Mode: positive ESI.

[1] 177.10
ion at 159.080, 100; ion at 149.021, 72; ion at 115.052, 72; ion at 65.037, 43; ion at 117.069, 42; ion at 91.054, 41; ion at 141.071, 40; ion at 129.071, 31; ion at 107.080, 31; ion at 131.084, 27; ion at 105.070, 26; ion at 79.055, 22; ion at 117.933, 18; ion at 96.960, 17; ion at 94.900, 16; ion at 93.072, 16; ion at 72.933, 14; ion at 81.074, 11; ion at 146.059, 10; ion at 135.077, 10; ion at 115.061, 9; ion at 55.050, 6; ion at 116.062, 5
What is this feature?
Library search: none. No formula scored well. Elutes at 4.0 min.

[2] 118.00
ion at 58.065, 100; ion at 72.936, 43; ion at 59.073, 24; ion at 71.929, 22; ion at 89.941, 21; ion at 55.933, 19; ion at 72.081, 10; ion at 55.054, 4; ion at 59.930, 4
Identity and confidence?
Reads as inorganic or metal-containing ion. Estimated probability 0.80. Elutes at 4.0 min.

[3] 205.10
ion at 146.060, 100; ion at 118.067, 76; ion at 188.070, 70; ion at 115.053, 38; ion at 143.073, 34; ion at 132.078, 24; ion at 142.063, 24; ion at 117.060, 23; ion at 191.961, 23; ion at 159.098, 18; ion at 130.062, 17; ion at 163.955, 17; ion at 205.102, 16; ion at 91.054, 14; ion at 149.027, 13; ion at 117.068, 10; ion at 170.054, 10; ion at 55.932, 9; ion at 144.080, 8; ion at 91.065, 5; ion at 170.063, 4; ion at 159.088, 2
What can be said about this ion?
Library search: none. No formula scored well. Low-mass fragments fit 91.054 C7H7+. Elutes at 4.0 min.

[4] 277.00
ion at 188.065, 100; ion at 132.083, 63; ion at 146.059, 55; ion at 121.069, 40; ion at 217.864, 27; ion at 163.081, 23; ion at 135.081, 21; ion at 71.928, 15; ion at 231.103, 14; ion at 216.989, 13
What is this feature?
Reads as inorganic or metal-containing ion. This scan alone may not settle the call. Estimated probability 0.78. Elutes at 4.0 min.

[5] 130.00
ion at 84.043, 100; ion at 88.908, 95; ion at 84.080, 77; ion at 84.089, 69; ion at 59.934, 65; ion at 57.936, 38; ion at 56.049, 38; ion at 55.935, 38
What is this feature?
Reads as inorganic or metal-containing ion. This scan alone may not settle the call. Estimated probability 0.78. Elutes at 4.0 min.

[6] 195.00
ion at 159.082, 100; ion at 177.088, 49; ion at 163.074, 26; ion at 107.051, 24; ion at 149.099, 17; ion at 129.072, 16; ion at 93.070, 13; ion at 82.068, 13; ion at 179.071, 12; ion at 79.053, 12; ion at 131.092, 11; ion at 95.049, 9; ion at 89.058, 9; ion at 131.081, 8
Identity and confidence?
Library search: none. No formula scored well. Elutes at 4.0 min.

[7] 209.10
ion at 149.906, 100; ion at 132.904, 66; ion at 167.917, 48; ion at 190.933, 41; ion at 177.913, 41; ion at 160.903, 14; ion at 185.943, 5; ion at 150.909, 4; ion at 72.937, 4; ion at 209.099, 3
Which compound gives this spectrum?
Reads as inorganic or metal-containing ion. Estimated probability 0.80. The spectrum may be mixed. Elutes at 4.0 min.

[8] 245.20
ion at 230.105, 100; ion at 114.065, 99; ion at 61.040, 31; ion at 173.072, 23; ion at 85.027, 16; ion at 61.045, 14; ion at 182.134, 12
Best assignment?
Reads as inorganic or metal-containing ion. This scan alone may not settle the call. Estimated probability 0.78. Elutes at 4.0 min.

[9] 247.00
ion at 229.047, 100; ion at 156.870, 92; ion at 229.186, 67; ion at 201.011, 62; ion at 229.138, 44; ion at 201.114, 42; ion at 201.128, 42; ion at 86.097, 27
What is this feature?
Reads as inorganic or metal-containing ion. This scan alone may not settle the call. Estimated probability 0.78. Elutes at 4.0 min.

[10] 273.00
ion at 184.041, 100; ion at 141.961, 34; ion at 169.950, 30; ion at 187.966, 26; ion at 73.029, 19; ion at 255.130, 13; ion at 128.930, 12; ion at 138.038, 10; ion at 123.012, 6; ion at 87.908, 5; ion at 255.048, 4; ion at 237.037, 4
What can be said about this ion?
Reads as inorganic or metal-containing ion. This scan alone may not settle the call. Estimated probability 0.78. Elutes at 4.0 min.

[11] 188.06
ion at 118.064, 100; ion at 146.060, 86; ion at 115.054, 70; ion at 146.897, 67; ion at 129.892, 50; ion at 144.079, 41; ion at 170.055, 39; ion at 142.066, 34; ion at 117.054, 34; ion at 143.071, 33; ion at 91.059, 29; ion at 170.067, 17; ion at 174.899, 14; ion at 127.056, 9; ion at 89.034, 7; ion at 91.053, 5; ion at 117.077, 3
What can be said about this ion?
Reads as inorganic or metal-containing ion. This scan alone may not settle the call. Estimated probability 0.78. Elutes at 4.0 min.

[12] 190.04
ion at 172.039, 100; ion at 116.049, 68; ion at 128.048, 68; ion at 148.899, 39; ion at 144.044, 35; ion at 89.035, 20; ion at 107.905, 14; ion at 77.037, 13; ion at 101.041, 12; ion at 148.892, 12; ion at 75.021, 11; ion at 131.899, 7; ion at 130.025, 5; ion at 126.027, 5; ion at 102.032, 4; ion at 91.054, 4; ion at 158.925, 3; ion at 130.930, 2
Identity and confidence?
Reads as inorganic or metal-containing ion. This scan alone may not settle the call. Estimated probability 0.78. Elutes at 4.0 min.

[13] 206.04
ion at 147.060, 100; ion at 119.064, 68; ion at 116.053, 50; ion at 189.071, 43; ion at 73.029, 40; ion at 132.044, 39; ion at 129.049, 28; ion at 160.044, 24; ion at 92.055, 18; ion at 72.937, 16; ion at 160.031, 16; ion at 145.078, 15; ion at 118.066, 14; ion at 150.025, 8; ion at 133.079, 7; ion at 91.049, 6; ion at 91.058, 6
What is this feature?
Reads as siloxane background ion. This scan alone may not settle the call. Estimated probability 0.93. The spectrum may be mixed. Elutes at 4.0 min.

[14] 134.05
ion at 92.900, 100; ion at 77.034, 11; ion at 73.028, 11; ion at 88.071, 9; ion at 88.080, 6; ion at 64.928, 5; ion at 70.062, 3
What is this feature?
Reads as inorganic or metal-containing ion. This scan alone may not settle the call. Estimated probability 0.78. Elutes at 4.0 min.

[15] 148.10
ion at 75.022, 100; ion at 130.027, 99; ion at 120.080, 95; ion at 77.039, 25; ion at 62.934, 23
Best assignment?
Reads as inorganic or metal-containing ion. This scan alone may not settle the call. Estimated probability 0.76. Elutes at 4.0 min.

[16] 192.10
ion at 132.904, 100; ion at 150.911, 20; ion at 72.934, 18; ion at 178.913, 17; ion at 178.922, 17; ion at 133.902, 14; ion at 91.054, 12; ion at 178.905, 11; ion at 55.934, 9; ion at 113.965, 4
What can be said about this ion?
Reads as inorganic or metal-containing ion. Estimated probability 0.80. Elutes at 4.0 min.

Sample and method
Sample origin: Mus musculus
Acquired on: ABI Sciex 5600 TripleTOF
Sample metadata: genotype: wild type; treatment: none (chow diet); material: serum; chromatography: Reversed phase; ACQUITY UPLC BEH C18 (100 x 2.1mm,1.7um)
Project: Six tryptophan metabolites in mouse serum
